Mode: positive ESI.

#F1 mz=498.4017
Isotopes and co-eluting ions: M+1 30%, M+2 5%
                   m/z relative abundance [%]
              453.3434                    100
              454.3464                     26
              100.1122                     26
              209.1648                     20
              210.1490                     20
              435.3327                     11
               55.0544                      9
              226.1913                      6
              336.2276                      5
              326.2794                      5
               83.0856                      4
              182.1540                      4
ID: Mass differences fit C2H7N to 453.3434. Low-mass fragments fit 100.1122 C6H14N+, 55.0544 C4H7+. Formula: undetermined. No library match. Elutes at 20.3 min. Collision energy 53.

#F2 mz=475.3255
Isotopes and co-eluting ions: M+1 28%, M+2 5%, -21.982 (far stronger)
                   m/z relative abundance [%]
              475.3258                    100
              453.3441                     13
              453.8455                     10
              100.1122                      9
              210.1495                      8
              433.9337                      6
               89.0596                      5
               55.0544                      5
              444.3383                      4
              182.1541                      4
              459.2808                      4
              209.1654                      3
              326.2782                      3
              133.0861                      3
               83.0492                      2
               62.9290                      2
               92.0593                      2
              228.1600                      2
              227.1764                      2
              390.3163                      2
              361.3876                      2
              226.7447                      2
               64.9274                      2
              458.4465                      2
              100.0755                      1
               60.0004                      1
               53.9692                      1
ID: Low-mass fragments fit 133.0861 C6H13O3+, 100.1122 C6H14N+, 100.0755 C5H10NO+, 89.0596 C4H9O2+, 83.0492 C5H7O+, 55.0544 C4H7+. Possible markers: 133.0861 (polyethylene glycol unit), 89.0596 (polyethylene glycol unit). Formula: undetermined. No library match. Elutes at 20.3 min. Collision energy 53.

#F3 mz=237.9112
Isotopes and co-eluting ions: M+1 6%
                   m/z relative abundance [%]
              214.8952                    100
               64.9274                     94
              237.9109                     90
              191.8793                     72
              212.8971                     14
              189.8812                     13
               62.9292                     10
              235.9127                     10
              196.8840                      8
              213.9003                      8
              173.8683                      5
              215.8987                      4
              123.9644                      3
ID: Reads as inorganic or metal-containing ion. Elutes at 20.3 min. Collision energy 53.

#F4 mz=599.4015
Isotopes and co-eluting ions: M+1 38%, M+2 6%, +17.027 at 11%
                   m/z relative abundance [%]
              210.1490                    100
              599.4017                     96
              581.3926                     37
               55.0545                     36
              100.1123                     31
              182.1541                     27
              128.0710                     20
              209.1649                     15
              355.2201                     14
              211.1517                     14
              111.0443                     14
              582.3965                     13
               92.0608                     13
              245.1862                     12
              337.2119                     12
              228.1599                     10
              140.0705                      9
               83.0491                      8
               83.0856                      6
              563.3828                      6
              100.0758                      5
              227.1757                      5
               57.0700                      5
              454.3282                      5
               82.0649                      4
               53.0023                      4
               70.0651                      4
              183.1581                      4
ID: Mass differences fit H2O to 581.3926. Formula candidates: C30H55N4O8+ 0.87. If right, neutral C30H54N4O8, [M+H]+. Under C30H55N4O8+: peaks explained: 581.3926 C30H53N4O7+, 454.3282 C24H44N3O5+, 337.2119 C18H29N2O4+, 245.1862 C12H25N2O3+, 228.1599 C12H22NO3+, 227.1757 C12H23N2O2+, 210.1490 C12H20NO2+, 209.1649 C12H21N2O+, 182.1541 C11H20NO+, 140.0705 C7H10NO2+, 128.0710 C6H10NO2+, 111.0443 C6H7O2+, 100.1123 C6H14N+, 100.0758 C5H10NO+, 83.0856 C6H11+, 83.0491 C5H7O+, 82.0649 C5H8N+, 70.0651 C4H8N+, 57.0700 C4H9+, 55.0545 C4H7+, 53.0023 C3HO+. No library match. Elutes at 20.3 min. Collision energy 53.

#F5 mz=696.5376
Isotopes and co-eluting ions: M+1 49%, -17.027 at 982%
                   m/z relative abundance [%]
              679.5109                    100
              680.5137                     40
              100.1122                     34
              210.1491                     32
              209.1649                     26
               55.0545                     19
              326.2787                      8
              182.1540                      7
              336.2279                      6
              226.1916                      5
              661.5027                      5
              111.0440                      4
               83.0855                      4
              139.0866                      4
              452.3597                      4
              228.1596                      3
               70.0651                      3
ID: Tentatively O=C1CCCCC(=O)NCCCCCCNC(=O)CCCCC(=O)NCCCCCCNC(=O)CCCCC(=O)NCCCCCCN1 or a related isomer (C36H66N6O6, [M+NH4]+). Elutes at 20.3 min. Collision energy 53.
Peak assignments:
m/z 55.0545 C4H7+
m/z 100.1122 C6H14N+
m/z 111.0440 C6H7O2+
m/z 182.1540 C11H20NO+
m/z 209.1649 C12H21N2O+
m/z 210.1491 C12H20NO2+
m/z 226.1916 C12H24N3O+
m/z 336.2279 C18H30N3O3+
m/z 661.5027 C36H65N6O5+ loss of H2O + NH3
m/z 679.5109 C36H67N6O6+ loss of NH3
Candidates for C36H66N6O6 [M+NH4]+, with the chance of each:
O=C1CCCCC(=O)NCCCCCCNC(=O)CCCCC(=O)NCCCCCCNC(=O)CCCCC(=O)NCCCCCCN1: 36%
none of these: 64%

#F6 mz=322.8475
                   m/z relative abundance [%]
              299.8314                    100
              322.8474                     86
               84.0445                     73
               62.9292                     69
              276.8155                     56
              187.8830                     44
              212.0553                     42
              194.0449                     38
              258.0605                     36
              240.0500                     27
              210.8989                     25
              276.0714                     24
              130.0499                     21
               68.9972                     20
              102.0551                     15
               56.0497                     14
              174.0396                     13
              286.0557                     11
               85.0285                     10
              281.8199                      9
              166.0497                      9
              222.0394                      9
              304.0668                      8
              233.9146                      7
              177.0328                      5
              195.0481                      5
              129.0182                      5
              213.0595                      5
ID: Low-mass fragments fit 102.0551 C4H8NO2+, 85.0285 C4H5O2+, 84.0445 C4H6NO+, 56.0497 C3H6N+. Possible markers: 84.0445 (glutamate or glutamine fragment). Formula: undetermined. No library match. The spectrum may be mixed. Elutes at 20.4 min. Collision energy 53.

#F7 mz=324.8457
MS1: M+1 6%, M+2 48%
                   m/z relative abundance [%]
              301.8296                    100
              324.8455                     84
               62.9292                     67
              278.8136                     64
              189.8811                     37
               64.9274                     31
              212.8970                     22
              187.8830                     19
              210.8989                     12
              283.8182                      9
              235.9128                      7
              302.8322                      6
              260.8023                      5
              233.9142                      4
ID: Reads as inorganic or metal-containing ion. Elutes at 20.4 min. Collision energy 53.

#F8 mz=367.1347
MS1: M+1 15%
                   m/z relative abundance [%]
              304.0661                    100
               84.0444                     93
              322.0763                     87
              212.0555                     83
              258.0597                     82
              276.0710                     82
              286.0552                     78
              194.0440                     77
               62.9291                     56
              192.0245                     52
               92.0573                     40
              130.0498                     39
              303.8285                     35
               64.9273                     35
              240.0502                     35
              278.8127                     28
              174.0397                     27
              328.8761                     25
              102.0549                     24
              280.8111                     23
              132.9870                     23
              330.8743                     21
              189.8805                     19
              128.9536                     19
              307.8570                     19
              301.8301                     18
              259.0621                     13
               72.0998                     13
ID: Mass differences fit C2H7N to 322.0763, C3H9NO2 to 276.0710. Low-mass fragments fit 174.0397 C6H8NO5+, 130.0498 C5H8NO3+, 102.0549 C4H8NO2+, 84.0444 C4H6NO+. Possible markers: 84.0444 (glutamate or glutamine fragment). Formula: undetermined. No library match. Elutes at 20.4 min. Collision energy 53.

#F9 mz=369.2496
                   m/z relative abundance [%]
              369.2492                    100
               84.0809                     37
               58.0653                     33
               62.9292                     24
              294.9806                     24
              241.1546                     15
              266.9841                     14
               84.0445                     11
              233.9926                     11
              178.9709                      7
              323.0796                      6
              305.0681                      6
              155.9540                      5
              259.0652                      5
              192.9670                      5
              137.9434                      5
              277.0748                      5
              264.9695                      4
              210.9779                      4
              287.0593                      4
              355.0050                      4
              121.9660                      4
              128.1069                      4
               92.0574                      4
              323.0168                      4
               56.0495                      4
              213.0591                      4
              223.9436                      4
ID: Low-mass fragments fit 128.1069 C7H14NO+, 84.0809 C5H10N+, 84.0445 C4H6NO+, 58.0653 C3H8N+, 56.0495 C3H6N+. Possible markers: 84.0809 (lysine or pipecolate immonium), 84.0445 (glutamate or glutamine fragment). Formula: undetermined. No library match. The spectrum may be mixed. Elutes at 20.3 min. Collision energy 53.

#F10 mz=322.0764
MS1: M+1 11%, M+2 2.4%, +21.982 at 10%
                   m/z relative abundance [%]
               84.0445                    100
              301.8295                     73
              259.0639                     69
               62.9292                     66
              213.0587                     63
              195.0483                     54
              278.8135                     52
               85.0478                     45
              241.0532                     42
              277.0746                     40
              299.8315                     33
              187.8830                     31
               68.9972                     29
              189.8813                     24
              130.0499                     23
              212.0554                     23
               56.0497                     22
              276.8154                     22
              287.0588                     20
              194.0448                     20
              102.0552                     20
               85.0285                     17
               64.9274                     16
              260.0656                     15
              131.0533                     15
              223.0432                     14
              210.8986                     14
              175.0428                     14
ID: Composition C11H16NO10+; not identified further. A better scan would help confirm this. Some main peaks are unassigned, so the spectrum may be mixed. Elutes at 20.2 min. Collision energy 53.

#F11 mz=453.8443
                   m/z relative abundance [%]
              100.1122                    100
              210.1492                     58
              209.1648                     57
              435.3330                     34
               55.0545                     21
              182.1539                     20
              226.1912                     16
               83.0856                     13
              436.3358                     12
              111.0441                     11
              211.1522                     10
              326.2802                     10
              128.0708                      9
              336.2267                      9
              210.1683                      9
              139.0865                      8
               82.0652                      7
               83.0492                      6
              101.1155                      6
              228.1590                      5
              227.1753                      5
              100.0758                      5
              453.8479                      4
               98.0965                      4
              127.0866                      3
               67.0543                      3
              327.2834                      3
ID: Low-mass fragments fit 139.0865 C7H11N2O+, 128.0708 C6H10NO2+, 111.0441 C6H7O2+, 100.1122 C6H14N+, 83.0856 C6H11+, 83.0492 C5H7O+, 82.0652 C5H8N+, 55.0545 C4H7+. Formula: undetermined. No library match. The spectrum may be mixed. Elutes at 20.3 min. Collision energy 53.

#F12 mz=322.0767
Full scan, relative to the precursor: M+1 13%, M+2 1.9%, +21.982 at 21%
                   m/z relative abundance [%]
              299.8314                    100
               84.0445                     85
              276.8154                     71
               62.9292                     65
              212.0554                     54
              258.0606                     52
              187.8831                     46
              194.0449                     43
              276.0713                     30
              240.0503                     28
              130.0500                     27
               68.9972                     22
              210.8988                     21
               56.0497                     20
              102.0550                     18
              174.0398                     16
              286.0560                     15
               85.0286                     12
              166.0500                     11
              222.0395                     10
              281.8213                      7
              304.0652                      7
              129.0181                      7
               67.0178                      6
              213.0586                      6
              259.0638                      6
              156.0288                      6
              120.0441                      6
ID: Best ion formula, uncertain: C11H16NO10+. Likely class: Carboxylic acids and derivatives. Elutes at 20.4 min. Collision energy 53.
Peak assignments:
m/z 56.0497 C3H6N+
m/z 67.0178 C4H3O+
m/z 68.9972 C3HO2+
m/z 84.0445 C4H6NO+
m/z 85.0286 C4H5O2+
m/z 102.0550 C4H8NO2+
m/z 120.0441 C7H6NO+
m/z 129.0181 C5H5O4+ loss of C6H11NO6
m/z 130.0500 C5H8NO3+ loss of C6H8O7
m/z 156.0288 C6H6NO4+ loss of C5H10O6
m/z 166.0500 C8H8NO3+ loss of C3H8O7
m/z 174.0398 C6H8NO5+ loss of C5H8O5
m/z 194.0449 C9H8NO4+ loss of C2H8O6
m/z 212.0554 C9H10NO5+ loss of C2H6O5
m/z 222.0395 C10H8NO5+ loss of CH8O5
m/z 240.0503 C10H10NO6+ loss of CH6O4
m/z 258.0606 C10H12NO7+ loss of CH2O2 + H2O
m/z 276.0713 C10H14NO8+ loss of CH2O2
m/z 286.0560 C11H12NO8+ loss of 2 H2O
Candidates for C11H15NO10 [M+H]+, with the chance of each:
O=C(O)CCC(NC(=O)C(O)(CC(=O)O)CC(=O)O)C(=O)O: 21%
NC(CCC(=O)OC(CC(=O)O)(CC(=O)O)C(=O)O)C(=O)O: 8%
NC(CCC(=O)O)C(=O)OC(CC(=O)O)(CC(=O)O)C(=O)O: 6%
NC(CCC(=O)OC(=O)CC(O)(CC(=O)O)C(=O)O)C(=O)O: 5%
O=C(O)CCC(NC(=O)C1OC(=O)C(O)C(O)C1O)C(=O)O (in silico): 3%
none of these: 57%

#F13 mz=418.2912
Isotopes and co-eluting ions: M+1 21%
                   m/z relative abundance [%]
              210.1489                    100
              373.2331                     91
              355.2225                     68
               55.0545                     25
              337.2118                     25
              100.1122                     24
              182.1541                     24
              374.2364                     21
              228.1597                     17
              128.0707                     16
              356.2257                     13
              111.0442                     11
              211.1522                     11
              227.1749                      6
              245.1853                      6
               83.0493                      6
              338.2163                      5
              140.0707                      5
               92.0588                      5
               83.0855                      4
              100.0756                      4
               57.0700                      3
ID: Mass differences fit C2H7N to 373.2331. Formula candidates: C20H40N3O6+ 0.68. If right, neutral C20H39N3O6, [M+H]+. Under C20H40N3O6+: fragments: 373.2331 C18H33N2O6+, 355.2225 C18H31N2O5+, 337.2118 C18H29N2O4+, 245.1853 C12H25N2O3+, 228.1597 C12H22NO3+, 227.1749 C12H23N2O2+, 210.1489 C12H20NO2+, 182.1541 C11H20NO+, 140.0707 C7H10NO2+, 128.0707 C6H10NO2+, 111.0442 C6H7O2+, 100.1122 C6H14N+, 83.0855 C6H11+, 83.0493 C5H7O+, 55.0545 C4H7+. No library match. Elutes at 20.3 min. Collision energy 53.

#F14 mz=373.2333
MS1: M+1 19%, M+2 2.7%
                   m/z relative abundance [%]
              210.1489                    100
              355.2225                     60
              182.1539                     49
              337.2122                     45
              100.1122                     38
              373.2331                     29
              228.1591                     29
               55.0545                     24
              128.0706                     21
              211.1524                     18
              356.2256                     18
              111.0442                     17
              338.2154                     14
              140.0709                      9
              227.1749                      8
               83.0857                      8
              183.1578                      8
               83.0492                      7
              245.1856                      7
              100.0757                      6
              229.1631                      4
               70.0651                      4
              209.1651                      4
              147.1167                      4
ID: Likely O=C(O)CCCCC(=O)NCCCCCCNC(=O)CCCCC(=O)O (C18H32N2O6, [M+H]+). Elutes at 20.4 min. Collision energy 53.
Peak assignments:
m/z 55.0545 C4H7+
m/z 70.0651 C4H8N+
m/z 83.0492 C5H7O+
m/z 83.0857 C6H11+
m/z 100.0757 C5H10NO+
m/z 100.1122 C6H14N+
m/z 111.0442 C6H7O2+
m/z 128.0706 C6H10NO2+
m/z 140.0709 C7H10NO2+
m/z 182.1539 C11H20NO+ loss of C7H13NO5
m/z 210.1489 C12H20NO2+ loss of C6H13NO4
m/z 227.1749 C12H23N2O2+ loss of C6H10O4
m/z 228.1591 C12H22NO3+ (*CCCCCCNC(=O)CCCCC(=O)O)
m/z 245.1856 C12H25N2O3+ (*NCCCCCCNC(=O)CCCCC(=O)O)
m/z 337.2122 C18H29N2O4+ loss of 2 H2O
m/z 355.2225 C18H31N2O5+ loss of H2O
m/z 373.2331 C18H33N2O6+ precursor
Candidates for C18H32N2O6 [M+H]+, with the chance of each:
O=C(O)CCCCC(=O)NCCCCCCNC(=O)CCCCC(=O)O: 76%
none of these: 24%

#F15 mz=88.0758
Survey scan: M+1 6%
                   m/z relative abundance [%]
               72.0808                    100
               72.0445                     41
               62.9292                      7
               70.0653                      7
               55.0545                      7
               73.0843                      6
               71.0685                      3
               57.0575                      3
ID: Composition C4H10NO+; not identified further. Elutes at 20.4 min. Collision energy 53.

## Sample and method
Instrument: Thermo Q Exactive Orbitrap
Method: MS/MS positive mode
Run type: pooled QC
Sample metadata: chromatography: HILIC; SeQuant ZIC-pHILIC (150 x 4.2 mm, 5 um); material: Cultured cells
Study: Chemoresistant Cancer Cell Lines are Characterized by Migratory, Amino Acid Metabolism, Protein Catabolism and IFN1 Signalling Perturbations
